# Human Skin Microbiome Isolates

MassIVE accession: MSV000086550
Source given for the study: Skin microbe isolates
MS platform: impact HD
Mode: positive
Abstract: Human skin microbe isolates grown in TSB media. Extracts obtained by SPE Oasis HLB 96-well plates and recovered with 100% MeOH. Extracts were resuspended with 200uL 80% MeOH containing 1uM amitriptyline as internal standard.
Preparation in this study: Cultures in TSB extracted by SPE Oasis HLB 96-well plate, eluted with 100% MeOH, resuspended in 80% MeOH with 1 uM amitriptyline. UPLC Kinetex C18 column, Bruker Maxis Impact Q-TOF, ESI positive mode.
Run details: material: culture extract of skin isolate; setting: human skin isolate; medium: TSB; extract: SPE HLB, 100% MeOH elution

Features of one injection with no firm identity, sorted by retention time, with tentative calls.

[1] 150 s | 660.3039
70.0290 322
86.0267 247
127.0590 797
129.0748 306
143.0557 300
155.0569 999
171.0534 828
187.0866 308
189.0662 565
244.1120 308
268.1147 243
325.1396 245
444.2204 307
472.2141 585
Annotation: Low-mass fragments fit 70.0290 C3H4NO+.

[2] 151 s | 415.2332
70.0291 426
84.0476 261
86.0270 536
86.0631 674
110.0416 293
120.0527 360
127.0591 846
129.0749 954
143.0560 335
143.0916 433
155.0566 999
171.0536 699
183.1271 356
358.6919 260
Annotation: Low-mass fragments fit 70.0291 C3H4NO+.

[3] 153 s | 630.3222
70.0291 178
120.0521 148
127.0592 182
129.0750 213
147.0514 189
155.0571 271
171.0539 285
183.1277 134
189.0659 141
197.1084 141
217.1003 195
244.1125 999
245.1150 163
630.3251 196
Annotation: Low-mass fragments fit 70.0291 C3H4NO+.

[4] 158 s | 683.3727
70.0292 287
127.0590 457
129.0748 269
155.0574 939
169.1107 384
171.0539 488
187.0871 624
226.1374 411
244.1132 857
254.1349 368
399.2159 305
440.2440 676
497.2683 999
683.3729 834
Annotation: Low-mass fragments fit 70.0292 C3H4NO+.

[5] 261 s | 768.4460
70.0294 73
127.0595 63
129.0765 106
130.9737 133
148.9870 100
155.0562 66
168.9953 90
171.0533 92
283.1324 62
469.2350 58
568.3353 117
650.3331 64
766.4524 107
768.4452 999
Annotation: Not annotated.

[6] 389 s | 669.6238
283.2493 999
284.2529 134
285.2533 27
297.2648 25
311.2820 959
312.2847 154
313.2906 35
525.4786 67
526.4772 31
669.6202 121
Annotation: Best ion formula, uncertain: C41H82NO5+. What was isolated is the M+1 isotope of that ion.

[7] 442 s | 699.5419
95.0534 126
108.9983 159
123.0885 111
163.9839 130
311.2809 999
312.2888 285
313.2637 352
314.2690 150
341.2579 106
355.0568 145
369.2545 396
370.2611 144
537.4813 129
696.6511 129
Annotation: Ranked ion formulas (unconfirmed): C37H77N2NaO6P+, score 0.39.
